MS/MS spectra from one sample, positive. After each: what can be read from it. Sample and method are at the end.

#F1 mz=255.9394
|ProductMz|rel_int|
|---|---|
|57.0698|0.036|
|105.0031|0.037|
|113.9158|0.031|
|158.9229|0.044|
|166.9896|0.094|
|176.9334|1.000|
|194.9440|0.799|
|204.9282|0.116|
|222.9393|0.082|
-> Reads as inorganic or metal-containing ion.

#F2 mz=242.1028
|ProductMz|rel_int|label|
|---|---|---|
|57.0333|0.013||
|61.0283|0.024||
|69.0333|0.037||
|80.0492|1.000|C5H6N+|
|81.0333|0.015||
|81.0445|0.011||
|85.0282|0.093|C4H5O2+|
|97.0282|0.024||
|109.0284|0.011||
|110.0711|0.018||
|170.9147|0.012||
-> Tentatively 2-(hydroxymethyl)-6-pyridin-1-ium-1-yloxane-3,4,5-triol, OCC1OC([n+]2ccccc2)C(O)C(O)C1O (C11H16NO5, [M]+).
Ranked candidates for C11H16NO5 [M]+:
  2-(hydroxymethyl)-6-pyridin-1-ium-1-yloxane-3,4,5-triol, OCC1OC([n+]2ccccc2)C(O)C(O)C1O 0.66
  not listed 0.34

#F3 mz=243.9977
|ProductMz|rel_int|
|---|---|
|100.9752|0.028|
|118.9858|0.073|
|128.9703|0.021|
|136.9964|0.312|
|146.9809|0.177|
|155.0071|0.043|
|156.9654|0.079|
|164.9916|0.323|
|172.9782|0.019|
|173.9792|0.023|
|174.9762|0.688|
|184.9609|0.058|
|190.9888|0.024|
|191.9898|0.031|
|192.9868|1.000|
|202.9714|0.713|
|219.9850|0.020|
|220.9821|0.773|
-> Reads as inorganic or metal-containing ion.

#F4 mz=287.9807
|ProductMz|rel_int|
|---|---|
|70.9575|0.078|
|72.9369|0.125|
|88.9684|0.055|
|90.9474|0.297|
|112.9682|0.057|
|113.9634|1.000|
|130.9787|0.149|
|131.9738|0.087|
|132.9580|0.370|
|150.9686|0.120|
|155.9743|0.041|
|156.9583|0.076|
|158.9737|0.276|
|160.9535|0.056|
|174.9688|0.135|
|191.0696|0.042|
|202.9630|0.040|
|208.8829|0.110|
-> Reads as inorganic or metal-containing ion.

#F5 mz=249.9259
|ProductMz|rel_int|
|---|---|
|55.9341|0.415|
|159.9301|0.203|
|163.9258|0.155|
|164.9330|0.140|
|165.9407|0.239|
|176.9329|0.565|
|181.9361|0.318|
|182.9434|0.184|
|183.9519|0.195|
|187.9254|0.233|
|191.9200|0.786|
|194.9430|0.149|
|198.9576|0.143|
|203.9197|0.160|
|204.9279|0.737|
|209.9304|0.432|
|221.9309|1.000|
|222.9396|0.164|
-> Reads as inorganic or metal-containing ion.

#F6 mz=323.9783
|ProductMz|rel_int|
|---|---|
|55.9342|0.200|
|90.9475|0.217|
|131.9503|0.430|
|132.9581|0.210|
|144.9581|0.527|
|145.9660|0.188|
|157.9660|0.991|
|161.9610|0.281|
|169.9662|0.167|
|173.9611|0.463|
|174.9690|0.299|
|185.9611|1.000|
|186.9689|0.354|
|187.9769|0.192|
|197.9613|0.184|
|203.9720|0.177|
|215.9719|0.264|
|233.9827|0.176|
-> Reads as inorganic or metal-containing ion.

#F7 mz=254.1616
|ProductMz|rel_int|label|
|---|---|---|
|70.0648|0.062|C4H8N+|
|98.0597|0.051|C5H8NO+|
|125.0707|0.090|C6H9N2O+|
|167.1179|0.178|C9H15N2O+ loss of C2H5N3O|
|194.1289|0.072|C10H16N3O+ loss of CH4N2O|
|194.9739|0.013||
|195.1129|1.000|C10H15N2O2+ loss of CH5N3|
|208.9899|0.032||
|224.0015|0.011||
|226.0162|0.026||
|254.1614|0.041|precursor|
-> Tentatively Verpacamide A, NC(N)=NCCCC1NC(=O)C2CCCN2C1=O or a related isomer (C11H19N5O2, [M+H]+).
Ranked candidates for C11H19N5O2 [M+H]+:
  Verpacamide A, NC(N)=NCCCC1NC(=O)C2CCCN2C1=O 0.59
  not listed 0.41

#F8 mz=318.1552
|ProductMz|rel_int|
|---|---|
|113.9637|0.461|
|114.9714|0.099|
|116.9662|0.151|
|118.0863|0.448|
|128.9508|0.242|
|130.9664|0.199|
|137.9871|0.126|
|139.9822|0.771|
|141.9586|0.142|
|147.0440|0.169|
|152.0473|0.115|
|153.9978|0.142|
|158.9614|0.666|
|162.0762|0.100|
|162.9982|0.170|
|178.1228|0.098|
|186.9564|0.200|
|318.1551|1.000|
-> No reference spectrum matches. Formula: undetermined. Small ions: 162.0762 C6H12NO4+, 118.0863 C5H12NO2+.

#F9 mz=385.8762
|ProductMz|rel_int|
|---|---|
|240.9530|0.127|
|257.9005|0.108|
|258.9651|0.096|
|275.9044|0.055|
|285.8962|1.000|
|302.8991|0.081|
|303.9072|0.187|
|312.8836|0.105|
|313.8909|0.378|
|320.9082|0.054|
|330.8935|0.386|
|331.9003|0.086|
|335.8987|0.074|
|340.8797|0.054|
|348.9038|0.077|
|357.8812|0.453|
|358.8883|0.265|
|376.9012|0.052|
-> Reads as inorganic or metal-containing ion.

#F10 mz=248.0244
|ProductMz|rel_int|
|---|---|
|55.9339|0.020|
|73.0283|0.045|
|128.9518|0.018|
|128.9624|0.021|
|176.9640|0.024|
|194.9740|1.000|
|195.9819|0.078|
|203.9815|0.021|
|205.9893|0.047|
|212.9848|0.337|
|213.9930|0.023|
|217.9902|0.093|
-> Reads as inorganic or metal-containing ion.

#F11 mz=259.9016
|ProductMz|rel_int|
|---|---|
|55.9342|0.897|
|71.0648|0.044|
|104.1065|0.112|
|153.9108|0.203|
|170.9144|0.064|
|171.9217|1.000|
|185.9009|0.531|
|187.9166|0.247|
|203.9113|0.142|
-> Reads as inorganic or metal-containing ion.

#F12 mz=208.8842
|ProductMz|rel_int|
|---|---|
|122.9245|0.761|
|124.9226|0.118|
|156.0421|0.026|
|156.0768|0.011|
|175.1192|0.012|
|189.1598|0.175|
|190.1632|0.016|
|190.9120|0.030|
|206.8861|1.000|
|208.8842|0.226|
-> Reads as inorganic or metal-containing ion.

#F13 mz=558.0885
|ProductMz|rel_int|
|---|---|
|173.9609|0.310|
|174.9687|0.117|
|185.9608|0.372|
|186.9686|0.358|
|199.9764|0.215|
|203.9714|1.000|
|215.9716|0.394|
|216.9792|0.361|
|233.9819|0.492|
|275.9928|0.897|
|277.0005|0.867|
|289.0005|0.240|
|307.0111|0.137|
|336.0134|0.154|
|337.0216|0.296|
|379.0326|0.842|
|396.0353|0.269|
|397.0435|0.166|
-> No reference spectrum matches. Formula: undetermined. Mass differences fit C6H10O5 to 396.0353, C12H20O10 to 233.9819.

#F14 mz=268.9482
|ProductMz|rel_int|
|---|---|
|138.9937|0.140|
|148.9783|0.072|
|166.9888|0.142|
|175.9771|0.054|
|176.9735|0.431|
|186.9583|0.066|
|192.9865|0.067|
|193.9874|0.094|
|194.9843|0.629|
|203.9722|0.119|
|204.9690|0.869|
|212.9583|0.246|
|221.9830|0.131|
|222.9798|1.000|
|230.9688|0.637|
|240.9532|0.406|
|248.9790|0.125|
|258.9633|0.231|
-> Reads as inorganic or metal-containing ion.

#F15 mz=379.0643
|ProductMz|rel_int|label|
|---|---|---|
|92.0495|0.025||
|98.9206|0.021||
|119.0488|0.040|C8H7O+|
|147.0438|1.000|C9H7O2+|
|158.0568|0.025||
|169.0257|0.191|C9H6NaO2+|
|233.0268|0.706|C6H10NaO8+|
-> Tentatively Coumaroyl + C6H9O8, O=C(C=Cc1ccc(O)cc1)OC(C(=O)O)C(O)C(O)C(O)C(=O)O (C15H16O10, [M+Na]+).
Ranked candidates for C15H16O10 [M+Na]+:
  Coumaroyl + C6H9O8, O=C(C=Cc1ccc(O)cc1)OC(C(=O)O)C(O)C(O)C(O)C(=O)O 0.67
  not listed 0.33

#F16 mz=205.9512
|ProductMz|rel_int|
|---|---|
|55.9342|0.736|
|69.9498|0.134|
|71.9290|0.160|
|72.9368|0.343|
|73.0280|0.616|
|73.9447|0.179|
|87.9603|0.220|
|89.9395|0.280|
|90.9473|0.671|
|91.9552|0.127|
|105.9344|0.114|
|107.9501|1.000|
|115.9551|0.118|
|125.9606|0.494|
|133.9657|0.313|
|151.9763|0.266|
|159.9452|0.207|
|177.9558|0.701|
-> Reads as inorganic or metal-containing ion.

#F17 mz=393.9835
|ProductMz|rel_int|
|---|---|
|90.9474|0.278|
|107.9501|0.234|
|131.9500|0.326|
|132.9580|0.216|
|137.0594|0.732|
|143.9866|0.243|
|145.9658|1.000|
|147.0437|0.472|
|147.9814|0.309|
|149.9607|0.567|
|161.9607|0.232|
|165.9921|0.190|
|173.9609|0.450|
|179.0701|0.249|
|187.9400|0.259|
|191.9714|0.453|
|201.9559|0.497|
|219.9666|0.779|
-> Reads as inorganic or metal-containing ion.

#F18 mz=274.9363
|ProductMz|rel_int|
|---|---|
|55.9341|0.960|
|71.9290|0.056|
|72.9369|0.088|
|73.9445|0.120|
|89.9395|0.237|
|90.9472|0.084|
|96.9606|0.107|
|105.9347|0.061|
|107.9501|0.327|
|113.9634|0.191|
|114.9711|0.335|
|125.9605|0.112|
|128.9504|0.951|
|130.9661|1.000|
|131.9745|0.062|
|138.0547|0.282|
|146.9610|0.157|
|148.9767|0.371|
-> Reads as inorganic or metal-containing ion.

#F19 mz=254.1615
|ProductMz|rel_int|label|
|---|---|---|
|70.0648|0.070|C4H8N+|
|98.0597|0.055|C5H8NO+|
|125.0706|0.079|C6H9N2O+|
|166.1331|0.011||
|167.1177|0.184|C9H15N2O+ loss of C2H5N3O|
|194.1286|0.068|C10H16N3O+ loss of CH4N2O|
|195.1127|1.000|C10H15N2O2+ loss of CH5N3|
|254.1609|0.053|precursor|
-> Tentatively Verpacamide A, NC(N)=NCCCC1NC(=O)C2CCCN2C1=O or a related isomer (C11H19N5O2, [M+H]+). Class: Carboxylic acids and derivatives.
Ranked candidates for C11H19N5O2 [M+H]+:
  Verpacamide A, NC(N)=NCCCC1NC(=O)C2CCCN2C1=O 0.60
  not listed 0.40

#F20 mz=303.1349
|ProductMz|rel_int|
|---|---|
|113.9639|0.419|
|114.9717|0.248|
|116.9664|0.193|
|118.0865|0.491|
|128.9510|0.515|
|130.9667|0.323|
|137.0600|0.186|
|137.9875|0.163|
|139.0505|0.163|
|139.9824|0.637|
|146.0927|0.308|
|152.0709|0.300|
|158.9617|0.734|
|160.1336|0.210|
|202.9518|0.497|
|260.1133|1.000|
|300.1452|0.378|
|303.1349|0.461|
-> Composition C16H19N2O4+; not identified further. A better scan would help confirm this. Some main peaks are unassigned, so the spectrum may be mixed.

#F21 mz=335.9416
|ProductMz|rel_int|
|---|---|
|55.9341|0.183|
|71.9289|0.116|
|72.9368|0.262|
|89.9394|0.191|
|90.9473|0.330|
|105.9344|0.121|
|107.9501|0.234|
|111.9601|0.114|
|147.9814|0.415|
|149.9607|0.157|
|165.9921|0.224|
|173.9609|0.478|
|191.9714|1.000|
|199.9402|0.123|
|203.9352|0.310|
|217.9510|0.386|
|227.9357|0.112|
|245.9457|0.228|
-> Reads as inorganic or metal-containing ion.

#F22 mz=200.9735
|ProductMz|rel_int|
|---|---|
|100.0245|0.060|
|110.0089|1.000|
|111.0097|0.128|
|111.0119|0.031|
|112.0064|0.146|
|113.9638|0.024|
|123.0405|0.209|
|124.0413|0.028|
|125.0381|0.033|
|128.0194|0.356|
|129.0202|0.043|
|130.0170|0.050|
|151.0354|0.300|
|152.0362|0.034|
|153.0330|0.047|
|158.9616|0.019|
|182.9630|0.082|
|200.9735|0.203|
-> Probably not a sample metabolite as such: calcium adduct ion, CaC8H3NO3+. A better scan would help confirm this.

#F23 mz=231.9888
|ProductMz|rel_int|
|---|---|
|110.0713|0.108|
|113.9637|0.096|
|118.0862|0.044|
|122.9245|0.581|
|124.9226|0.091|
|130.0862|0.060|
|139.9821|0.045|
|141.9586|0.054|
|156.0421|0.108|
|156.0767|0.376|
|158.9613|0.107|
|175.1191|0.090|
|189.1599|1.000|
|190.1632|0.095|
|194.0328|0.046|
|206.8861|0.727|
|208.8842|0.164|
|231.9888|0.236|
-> Reads as inorganic or metal-containing ion.

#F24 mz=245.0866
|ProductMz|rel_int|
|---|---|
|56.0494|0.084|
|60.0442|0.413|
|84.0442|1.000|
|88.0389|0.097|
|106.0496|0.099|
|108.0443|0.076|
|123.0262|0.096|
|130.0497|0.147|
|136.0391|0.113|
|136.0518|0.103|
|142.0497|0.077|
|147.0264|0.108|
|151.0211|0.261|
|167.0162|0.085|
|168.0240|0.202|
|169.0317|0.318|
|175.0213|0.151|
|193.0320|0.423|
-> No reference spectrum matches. Formula: undetermined. Small ions: 142.0497 C6H8NO3+, 130.0497 C5H8NO3+, 106.0496 C3H8NO3+, 88.0389 C3H6NO2+, 84.0442 C4H6NO+, 60.0442 C2H6NO+, 56.0494 C3H6N+.

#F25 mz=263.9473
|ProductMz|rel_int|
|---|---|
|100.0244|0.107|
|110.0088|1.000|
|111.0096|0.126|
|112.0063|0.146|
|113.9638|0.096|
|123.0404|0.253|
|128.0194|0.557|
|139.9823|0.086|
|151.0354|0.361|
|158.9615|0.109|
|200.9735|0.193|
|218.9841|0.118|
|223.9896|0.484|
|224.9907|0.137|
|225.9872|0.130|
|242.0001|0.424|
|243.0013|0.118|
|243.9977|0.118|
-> Reads as inorganic or metal-containing ion. A better scan would help confirm this.
